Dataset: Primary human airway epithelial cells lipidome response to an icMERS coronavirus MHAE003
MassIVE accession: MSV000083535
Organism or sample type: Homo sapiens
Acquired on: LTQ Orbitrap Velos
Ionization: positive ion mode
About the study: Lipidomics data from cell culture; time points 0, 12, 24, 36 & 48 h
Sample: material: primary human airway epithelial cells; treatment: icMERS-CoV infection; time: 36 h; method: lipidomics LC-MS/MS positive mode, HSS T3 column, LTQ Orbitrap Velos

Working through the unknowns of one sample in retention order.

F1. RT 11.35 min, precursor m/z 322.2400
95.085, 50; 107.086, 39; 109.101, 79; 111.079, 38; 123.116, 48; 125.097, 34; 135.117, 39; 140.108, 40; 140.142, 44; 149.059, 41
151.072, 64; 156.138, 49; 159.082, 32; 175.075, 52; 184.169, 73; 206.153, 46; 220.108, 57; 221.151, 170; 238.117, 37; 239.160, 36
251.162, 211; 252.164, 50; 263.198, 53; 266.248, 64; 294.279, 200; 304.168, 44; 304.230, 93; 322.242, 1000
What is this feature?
Neutral losses: H2O to 304.230. Low-mass fragments fit 109.101 C8H13+, 107.086 C8H11+, 95.085 C7H11+. No confident formula. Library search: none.

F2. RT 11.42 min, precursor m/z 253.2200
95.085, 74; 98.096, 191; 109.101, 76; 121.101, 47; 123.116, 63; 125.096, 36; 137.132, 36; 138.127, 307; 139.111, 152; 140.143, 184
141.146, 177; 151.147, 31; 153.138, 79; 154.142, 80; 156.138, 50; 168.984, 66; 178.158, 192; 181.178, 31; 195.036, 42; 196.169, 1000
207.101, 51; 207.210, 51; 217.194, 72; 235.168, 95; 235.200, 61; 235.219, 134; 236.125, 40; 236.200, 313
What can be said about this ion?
No confident formula. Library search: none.

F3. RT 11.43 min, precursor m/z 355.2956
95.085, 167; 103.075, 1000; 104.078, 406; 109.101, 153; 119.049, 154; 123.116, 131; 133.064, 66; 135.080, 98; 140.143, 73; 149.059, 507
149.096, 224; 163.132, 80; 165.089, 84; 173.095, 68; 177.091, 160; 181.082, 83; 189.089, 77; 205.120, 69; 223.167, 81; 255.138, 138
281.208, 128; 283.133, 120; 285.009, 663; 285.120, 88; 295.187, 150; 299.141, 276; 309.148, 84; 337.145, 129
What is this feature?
Low-mass fragments fit 149.096 C10H13O+, 140.143 C9H18N+, 135.080 C9H11O+, 123.116 C9H15+, 109.101 C8H13+, 103.075 C5H11O2+, 95.085 C7H11+. No confident formula. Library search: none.

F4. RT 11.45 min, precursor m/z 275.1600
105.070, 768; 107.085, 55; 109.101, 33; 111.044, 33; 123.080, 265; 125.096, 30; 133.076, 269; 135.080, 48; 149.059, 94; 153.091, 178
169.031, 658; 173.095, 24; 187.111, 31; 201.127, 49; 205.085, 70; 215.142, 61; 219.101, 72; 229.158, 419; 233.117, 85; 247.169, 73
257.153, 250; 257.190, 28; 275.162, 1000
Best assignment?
Low-mass fragments fit 135.080 C9H11O+, 123.080 C8H11O+, 107.085 C8H11+, 105.070 C8H9+. No confident formula. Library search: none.

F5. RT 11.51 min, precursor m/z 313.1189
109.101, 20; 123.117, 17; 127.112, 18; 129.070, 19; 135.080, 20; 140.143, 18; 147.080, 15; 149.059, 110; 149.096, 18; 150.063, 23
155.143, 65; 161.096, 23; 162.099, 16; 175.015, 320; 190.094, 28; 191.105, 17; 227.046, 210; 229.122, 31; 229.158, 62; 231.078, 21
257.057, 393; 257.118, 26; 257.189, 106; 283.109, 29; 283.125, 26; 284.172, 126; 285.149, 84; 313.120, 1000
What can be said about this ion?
Neutral losses: C4H8 to 257.057. Low-mass fragments fit 155.143 C10H19O+, 109.101 C8H13+. Tentative formulas, best first: C15H22O5P+, score 0.20. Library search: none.

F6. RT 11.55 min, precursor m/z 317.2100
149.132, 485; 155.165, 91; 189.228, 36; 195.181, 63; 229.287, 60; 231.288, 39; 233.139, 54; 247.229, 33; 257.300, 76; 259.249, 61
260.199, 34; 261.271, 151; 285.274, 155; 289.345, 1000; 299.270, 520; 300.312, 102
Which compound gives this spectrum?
Ion formula probably C20H29O3+. Some main peaks are unassigned, so the spectrum may be mixed.

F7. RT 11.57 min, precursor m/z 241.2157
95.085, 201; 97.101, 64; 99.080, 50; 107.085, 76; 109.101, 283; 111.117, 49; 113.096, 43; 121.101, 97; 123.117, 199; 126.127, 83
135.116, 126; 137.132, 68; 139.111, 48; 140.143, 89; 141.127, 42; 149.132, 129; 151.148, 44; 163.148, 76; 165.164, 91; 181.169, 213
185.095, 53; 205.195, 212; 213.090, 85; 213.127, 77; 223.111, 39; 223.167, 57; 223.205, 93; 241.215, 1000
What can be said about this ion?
Likely formula C15H28O2 ([M+H]+, ion C15H29O2+). (p = 0.85).
Assigned peaks: 95.085 = C7H11+; 97.101 = C7H13+; 99.080 = C6H11O+; 107.085 = C8H11+; 109.101 = C8H13+; 111.117 = C8H15+; 113.096 = C7H13O+; 121.101 = C9H13+; 123.117 = C9H15+; 137.132 = C10H17+; 139.111 = C9H15O+; 141.127 = C9H17O+; 151.148 = C11H19+; 163.148 = C12H19+; 165.164 = C12H21+; 205.195 = C15H25+; 223.205 = C15H27O+; 241.215 = precursor

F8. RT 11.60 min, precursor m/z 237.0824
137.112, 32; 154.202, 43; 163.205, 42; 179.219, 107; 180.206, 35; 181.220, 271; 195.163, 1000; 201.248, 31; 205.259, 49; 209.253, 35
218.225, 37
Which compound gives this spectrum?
Reads as calcium adduct ion (CaC8H21O3S+). A better scan would help confirm this. (p = 0.91)
